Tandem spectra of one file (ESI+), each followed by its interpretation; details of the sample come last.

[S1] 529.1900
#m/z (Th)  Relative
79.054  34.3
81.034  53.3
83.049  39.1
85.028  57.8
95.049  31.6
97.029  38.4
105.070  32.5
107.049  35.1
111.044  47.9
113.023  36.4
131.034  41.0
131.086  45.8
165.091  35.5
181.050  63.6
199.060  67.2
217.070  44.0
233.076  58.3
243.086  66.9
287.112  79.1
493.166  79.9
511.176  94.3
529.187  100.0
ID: Formula candidates: C22H34NaO13+ (95% of fragment height). By mass alone: 131.086 C10H11+, 113.023 C5H5O3+, 111.044 C6H7O2+, 107.049 C7H7O+, 105.070 C8H9+, 97.029 C5H5O2+, 95.049 C6H7O+, 85.028 C4H5O2+, 83.049 C5H7O+, 81.034 C5H5O+, 79.054 C6H7+. Observed at 1.2 min.

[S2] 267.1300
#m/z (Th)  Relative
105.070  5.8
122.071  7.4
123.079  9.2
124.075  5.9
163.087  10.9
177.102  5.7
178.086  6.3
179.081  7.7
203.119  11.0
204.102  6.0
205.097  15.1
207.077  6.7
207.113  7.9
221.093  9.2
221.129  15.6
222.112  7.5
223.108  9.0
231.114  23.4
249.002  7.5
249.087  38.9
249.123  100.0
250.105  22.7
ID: Likely calcium adduct ion: CaC10H27O3S+. (p = 0.58). Observed at 1.2 min.

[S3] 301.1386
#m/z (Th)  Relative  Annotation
128.070  2.9  C6H10NO2+
138.091  3.0  C8H12NO+
147.080  2.7  C10H11O+
149.060  2.8  C9H9O2+
151.075  2.6  C9H11O2+
154.050  2.7  C7H8NO3+
191.070  3.1  C11H11O3+
213.087  33.0  C9H13N2O4+
222.112  3.1  C12H16NO3+
225.171  2.7
237.089  4.0
238.107  4.2  C12H16NO4+
242.126  17.1  C11H18N2O4+•
255.136  2.9
257.076  5.8  C10H13N2O6+
266.102  2.7  C13H16NO5+
283.079  3.2
283.130  6.0
283.167  3.6
284.113  5.8  C13H18NO6+
286.115  7.0  C12H18N2O6+•
301.140  100.0  C13H21N2O6+ precursor
ID: Tentative composition C13H21N2O6+. A better scan would help confirm this. (p = 0.75). Observed at 1.3 min.

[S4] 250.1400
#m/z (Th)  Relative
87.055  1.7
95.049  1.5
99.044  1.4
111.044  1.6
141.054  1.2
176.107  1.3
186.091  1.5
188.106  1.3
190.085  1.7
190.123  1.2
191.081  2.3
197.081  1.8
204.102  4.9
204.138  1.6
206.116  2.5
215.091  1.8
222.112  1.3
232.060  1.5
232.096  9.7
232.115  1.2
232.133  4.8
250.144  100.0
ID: By mass alone: 141.054 C7H9O3+, 111.044 C6H7O2+, 99.044 C5H7O2+, 95.049 C6H7O+, 87.055 C3H7N2O+. Observed at 1.3 min.

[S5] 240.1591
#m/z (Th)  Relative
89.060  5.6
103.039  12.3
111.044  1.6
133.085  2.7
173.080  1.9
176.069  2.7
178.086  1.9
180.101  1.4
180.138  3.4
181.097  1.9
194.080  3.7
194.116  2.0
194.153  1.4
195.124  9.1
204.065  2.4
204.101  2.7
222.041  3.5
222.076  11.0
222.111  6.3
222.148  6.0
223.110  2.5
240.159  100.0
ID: Composition C13H22NO3+; not identified further. A better scan would help confirm this. Observed at 1.4 min.

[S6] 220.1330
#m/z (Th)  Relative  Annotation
90.055  1.4  C3H8NO2+
97.064  0.8  C6H9O+
110.060  1.4  C6H8NO+
111.043  0.7  C6H7O2+
113.059  0.8  C6H9O2+
120.057  1.7  C8H8O+•
125.060  1.5  C7H9O2+
138.054  0.7  C7H8NO2+
139.075  1.0  C8H11O2+
142.086  0.9  C7H12NO2+
167.070  1.5
170.081  0.7
174.090  1.9  C11H12NO+
174.127  3.3  C12H16N+
175.086  0.7
184.097  0.9
185.081  1.9
189.065  0.9
192.101  0.9  C11H14NO2+
202.084  2.3
202.122  5.1  C13H16NO+
220.132  100.0  C13H18NO2+ precursor
ID: Ion C13H18NO2+, likely [M+H]+ of C13H17NO2; structure open. (p = 0.78). Observed at 1.4 min.

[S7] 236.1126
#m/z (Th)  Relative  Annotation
95.049  3.2
99.044  2.1
113.060  3.9
117.054  3.3
124.076  9.0
159.065  100.0  C7H11O4+
162.091  2.3
176.107  2.4
190.085  3.8
190.122  3.2
192.100  3.0
200.107  2.5
218.081  10.2
218.117  15.4
218.151  2.7
ID: Likely triacetin, CC(=O)OCC(COC(C)=O)OC(C)=O (C9H14O6, [M+NH4]+). (p = 0.80). Observed at 1.4 min.
Chance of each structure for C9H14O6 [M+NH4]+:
triacetin, CC(=O)OCC(COC(C)=O)OC(C)=O (80%)
1,1-diacetyloxypropan-2-yl acetate, CC(=O)OC(C)C(OC(C)=O)OC(C)=O (4%)
something else (16%)

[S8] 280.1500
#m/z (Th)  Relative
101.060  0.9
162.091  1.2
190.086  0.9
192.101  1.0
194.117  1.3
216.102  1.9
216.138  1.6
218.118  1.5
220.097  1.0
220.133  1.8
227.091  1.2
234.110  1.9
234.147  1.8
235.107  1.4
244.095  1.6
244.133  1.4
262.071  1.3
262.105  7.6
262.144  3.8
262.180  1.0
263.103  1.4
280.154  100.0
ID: By mass alone: 101.060 C5H9O2+. Observed at 1.5 min.

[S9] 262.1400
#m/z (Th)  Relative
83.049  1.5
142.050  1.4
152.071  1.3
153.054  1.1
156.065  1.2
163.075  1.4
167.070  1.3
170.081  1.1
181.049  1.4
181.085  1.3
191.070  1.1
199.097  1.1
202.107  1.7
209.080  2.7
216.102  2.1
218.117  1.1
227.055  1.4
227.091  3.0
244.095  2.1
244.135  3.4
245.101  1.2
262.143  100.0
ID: By mass alone: 170.081 C8H12NO3+, 156.065 C7H10NO3+, 153.054 C8H9O3+, 152.071 C8H10NO2+, 142.050 C6H8NO3+, 83.049 C5H7O+. Observed at 1.5 min.

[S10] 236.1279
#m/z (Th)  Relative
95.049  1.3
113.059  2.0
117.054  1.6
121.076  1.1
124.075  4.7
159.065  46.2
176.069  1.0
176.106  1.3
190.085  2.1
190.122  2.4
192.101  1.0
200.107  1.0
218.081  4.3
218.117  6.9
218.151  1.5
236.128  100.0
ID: Tentative composition C13H18NO3+. Observed at 1.5 min.

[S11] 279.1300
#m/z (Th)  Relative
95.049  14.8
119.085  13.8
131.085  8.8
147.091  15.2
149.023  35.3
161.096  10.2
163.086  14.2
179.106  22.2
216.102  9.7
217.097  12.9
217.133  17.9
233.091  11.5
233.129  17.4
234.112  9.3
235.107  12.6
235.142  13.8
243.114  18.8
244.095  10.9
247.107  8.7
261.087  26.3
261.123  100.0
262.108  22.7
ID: By mass alone: 119.085 C9H11+, 95.049 C6H7O+. Observed at 1.5 min.

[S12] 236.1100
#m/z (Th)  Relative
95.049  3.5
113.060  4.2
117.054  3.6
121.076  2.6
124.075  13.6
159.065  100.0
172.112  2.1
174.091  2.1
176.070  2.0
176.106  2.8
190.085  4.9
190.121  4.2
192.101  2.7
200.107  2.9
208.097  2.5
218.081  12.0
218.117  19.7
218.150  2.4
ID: By mass alone: 124.075 C7H10NO+. Observed at 1.5 min.

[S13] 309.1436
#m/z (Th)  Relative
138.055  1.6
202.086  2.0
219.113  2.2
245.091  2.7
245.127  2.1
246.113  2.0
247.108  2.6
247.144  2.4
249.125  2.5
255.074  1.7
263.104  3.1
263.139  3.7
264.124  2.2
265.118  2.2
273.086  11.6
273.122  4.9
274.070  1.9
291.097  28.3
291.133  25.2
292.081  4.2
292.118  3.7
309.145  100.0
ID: Composition C15H21N2O5+; not identified further. Observed at 1.6 min.

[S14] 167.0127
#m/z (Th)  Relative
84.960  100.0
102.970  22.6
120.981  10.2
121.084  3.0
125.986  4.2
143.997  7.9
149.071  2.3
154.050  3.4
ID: Likely inorganic or metal-containing ion. (p = 0.80). Observed at 1.6 min.

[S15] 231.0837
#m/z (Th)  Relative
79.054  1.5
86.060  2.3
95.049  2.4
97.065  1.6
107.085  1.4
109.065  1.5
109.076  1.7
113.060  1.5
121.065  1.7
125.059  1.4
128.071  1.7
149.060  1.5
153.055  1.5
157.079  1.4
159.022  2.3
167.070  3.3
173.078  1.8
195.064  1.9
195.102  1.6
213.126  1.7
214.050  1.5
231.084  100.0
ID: Composition C8H16NaO6+; not identified further. This ion alone may not settle the call. Observed at 1.6 min.

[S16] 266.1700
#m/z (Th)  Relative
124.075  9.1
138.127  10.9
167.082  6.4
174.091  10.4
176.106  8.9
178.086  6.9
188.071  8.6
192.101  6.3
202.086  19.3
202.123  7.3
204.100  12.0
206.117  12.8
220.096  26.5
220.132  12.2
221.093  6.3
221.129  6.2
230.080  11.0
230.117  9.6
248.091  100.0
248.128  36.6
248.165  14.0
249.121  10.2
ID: By mass alone: 138.127 C9H16N+. Observed at 1.6 min.

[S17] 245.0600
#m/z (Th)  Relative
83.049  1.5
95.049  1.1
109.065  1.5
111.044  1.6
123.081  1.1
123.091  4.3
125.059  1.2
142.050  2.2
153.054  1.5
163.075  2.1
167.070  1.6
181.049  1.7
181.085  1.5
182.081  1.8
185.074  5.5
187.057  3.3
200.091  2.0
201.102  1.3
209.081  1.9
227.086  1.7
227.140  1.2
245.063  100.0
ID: By mass alone: 153.054 C8H9O3+, 142.050 C6H8NO3+, 125.059 C7H9O2+, 123.091 C7H11N2+, 123.081 C8H11O+, 111.044 C6H7O2+, 109.065 C7H9O+, 95.049 C6H7O+, 83.049 C5H7O+. Observed at 1.6 min.

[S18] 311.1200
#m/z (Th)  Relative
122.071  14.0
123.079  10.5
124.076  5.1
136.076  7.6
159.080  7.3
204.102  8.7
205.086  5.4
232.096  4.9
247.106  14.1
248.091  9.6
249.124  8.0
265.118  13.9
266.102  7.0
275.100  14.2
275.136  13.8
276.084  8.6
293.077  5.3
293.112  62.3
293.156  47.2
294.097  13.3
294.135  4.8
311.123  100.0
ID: By mass alone: 136.076 C8H10NO+, 124.076 C7H10NO+. Observed at 1.7 min.

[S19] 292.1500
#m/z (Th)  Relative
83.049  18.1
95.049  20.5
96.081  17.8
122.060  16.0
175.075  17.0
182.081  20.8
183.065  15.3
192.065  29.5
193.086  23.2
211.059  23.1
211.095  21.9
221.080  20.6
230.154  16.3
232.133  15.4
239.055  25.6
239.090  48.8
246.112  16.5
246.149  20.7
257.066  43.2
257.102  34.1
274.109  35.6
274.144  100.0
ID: By mass alone: 122.060 C7H8NO+, 96.081 C6H10N+, 95.049 C6H7O+, 83.049 C5H7O+. Observed at 1.7 min.

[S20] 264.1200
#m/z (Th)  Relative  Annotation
95.049  2.0  C6H7O+
113.060  1.3  C6H9O2+
123.044  1.3  C7H7O2+
160.112  2.0  C11H14N+
178.086  1.5  C10H12NO2+
183.065  1.3  C9H11O4+
196.096  2.8  C10H14NO3+
200.107  2.3  C13H14NO+
202.123  2.3  C13H16NO+
204.101  1.5
211.060  1.9
211.097  1.4  C11H15O4+
218.082  1.3  C12H12NO3+
218.117  4.2  C13H16NO2+
220.132  2.6  C13H18NO2+
228.102  1.5  C14H14NO2+
229.070  1.7
229.107  2.0
246.074  1.9
246.111  15.8  C14H16NO3+
246.149  3.1
264.123  100.0  C14H18NO4+ precursor
ID: Ion C14H18NO4+, likely [M+H]+ of C14H17NO4; structure open. (p = 0.70). Observed at 1.8 min.

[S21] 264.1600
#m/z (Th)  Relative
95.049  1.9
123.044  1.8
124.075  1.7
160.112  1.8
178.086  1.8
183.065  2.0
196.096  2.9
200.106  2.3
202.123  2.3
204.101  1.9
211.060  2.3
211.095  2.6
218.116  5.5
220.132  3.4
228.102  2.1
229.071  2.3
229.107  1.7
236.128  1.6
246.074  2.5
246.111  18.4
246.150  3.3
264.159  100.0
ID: Tentative composition C15H22NO3+. Observed at 1.8 min.

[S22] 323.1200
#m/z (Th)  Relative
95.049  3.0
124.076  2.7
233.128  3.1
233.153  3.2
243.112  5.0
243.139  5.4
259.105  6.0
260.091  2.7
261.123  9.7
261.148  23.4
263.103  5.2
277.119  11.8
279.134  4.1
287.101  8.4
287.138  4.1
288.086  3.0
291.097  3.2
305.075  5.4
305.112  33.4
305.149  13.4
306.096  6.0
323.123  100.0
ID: By mass alone: 124.076 C7H10NO+, 95.049 C6H7O+. Observed at 1.8 min.
